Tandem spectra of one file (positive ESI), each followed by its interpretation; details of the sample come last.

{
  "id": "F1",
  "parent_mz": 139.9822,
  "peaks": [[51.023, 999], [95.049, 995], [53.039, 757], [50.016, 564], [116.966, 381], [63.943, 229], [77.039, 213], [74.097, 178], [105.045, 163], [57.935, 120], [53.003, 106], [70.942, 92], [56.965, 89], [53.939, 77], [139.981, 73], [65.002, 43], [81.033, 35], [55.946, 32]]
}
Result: Unknown. Retention time: 3.5 min.

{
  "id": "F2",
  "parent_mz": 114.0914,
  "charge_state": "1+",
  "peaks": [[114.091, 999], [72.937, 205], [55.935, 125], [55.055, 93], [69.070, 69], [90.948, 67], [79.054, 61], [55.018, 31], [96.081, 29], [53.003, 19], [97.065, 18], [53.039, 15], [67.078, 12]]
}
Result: Ion formula C6H12NO+; adduct and structure open. Retention time: 3.6 min.

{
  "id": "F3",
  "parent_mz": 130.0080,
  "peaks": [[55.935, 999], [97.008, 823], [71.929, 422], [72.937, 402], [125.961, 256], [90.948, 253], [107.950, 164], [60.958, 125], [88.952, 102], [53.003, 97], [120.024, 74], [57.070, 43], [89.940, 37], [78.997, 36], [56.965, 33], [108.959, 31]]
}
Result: Reads as inorganic or metal-containing ion. (p = 0.80). Retention time: 3.5 min.

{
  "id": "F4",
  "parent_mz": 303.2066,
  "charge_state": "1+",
  "peaks": [[220.133, 999, "C13H18NO2+ (loss of C5H9N)"], [138.055, 880, "C7H8NO2+"], [303.209, 481, "precursor"], [55.055, 327, "C4H7+"], [90.977, 107], [83.085, 83, "C6H11+"], [221.137, 75], [139.059, 71], [71.983, 69], [96.978, 63], [56.050, 55, "C3H6N+"]]
}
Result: Tentative composition C18H27N2O2+. (p = 0.85). Retention time: 3.5 min.

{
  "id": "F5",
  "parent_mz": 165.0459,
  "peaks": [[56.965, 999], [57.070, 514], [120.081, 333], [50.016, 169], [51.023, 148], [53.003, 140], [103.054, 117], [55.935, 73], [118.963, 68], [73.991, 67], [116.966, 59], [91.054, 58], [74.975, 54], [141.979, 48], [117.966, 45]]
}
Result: Small ions: 103.054 C8H7+, 91.054 C7H7+, 51.023 C4H3+. Retention time: 3.5 min.

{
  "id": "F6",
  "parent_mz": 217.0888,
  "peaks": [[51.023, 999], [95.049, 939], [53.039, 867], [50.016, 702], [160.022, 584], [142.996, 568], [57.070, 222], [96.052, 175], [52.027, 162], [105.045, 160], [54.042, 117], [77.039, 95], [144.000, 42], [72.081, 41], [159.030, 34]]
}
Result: Tentative formulas, best first: C10H17O3S+ 0.21. Small ions: 95.049 C6H7O+, 57.070 C4H9+, 53.039 C4H5+, 51.023 C4H3+. Retention time: 3.5 min.

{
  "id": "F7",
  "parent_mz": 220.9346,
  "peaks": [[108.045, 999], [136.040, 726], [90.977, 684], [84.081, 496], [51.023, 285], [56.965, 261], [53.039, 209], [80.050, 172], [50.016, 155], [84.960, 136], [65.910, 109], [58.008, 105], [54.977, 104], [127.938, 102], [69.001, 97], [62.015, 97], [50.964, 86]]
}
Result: No annotation. Retention time: 3.5 min.

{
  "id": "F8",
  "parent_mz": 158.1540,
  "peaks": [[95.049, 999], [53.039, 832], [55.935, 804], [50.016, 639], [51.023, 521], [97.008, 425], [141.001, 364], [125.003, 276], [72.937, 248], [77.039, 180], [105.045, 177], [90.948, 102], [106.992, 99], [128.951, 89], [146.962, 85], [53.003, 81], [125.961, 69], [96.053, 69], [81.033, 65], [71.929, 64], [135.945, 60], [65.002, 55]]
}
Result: Tentative composition C9H20NO+. The call may need more than this one scan. Some main peaks are unassigned, so the spectrum may be mixed. Retention time: 3.5 min.

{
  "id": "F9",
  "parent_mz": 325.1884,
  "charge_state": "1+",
  "peaks": [[325.188, 999, "precursor"], [242.115, 770, "C13H17NNaO2+ (loss of C5H9N)"], [160.037, 92, "C7H7NNaO2+"], [91.925, 90], [297.898, 71], [85.055, 62], [56.965, 61], [55.055, 57, "C4H7+"], [51.029, 53]]
}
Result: Ion C18H26N2NaO2+, likely [M+Na]+ of C18H26N2O2; structure open. A better scan would help confirm this. (p = 0.70). Retention time: 3.5 min.

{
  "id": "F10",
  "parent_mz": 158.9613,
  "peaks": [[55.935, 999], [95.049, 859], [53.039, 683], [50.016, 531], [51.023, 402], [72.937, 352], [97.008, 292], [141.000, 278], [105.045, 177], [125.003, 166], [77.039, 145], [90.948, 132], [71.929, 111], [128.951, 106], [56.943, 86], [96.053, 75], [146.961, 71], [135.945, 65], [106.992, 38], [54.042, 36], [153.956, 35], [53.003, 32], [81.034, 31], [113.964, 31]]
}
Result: Probably not a sample metabolite as such: iron adduct ion, FeC3H5NO3+. (p = 0.97). Retention time: 3.5 min.

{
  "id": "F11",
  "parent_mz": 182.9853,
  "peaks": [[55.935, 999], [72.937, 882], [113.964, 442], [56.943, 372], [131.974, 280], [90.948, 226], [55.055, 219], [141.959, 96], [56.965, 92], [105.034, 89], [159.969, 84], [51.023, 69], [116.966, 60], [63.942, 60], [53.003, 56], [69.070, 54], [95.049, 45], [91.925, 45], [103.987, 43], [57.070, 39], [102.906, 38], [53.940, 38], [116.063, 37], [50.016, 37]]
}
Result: Reads as inorganic or metal-containing ion. (p = 0.80). Retention time: 3.5 min.

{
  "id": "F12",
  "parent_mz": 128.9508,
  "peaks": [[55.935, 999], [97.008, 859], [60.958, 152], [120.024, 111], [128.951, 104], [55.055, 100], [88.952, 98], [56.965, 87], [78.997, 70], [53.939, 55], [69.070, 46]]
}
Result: Probably not a sample metabolite as such: iron adduct ion, FeC2H3NO2+. (p = 0.97). Retention time: 3.5 min.

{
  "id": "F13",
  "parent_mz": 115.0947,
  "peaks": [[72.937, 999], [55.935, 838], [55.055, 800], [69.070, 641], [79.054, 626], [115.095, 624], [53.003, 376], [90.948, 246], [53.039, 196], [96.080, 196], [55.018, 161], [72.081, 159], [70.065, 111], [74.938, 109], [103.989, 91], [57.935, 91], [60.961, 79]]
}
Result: Ion formula C6H12NO+; adduct and structure open. The selected precursor is its M+1 isotope peak. (p = 0.97). Retention time: 3.5 min.

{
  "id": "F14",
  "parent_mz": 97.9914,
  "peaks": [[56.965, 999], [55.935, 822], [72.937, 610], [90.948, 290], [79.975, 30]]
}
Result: Reads as inorganic or metal-containing ion. (p = 0.80). Retention time: 3.5 min.

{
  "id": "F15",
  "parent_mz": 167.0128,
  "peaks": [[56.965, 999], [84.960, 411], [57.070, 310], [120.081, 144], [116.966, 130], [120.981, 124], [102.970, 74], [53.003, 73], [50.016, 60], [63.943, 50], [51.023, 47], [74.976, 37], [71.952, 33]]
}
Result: Reads as inorganic or metal-containing ion. (p = 0.80). Retention time: 3.5 min.

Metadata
Organism or sample type: Homo sapiens
MS platform: Q Exactive
Material: plasma
Clinical group: first episode psychosis
Study: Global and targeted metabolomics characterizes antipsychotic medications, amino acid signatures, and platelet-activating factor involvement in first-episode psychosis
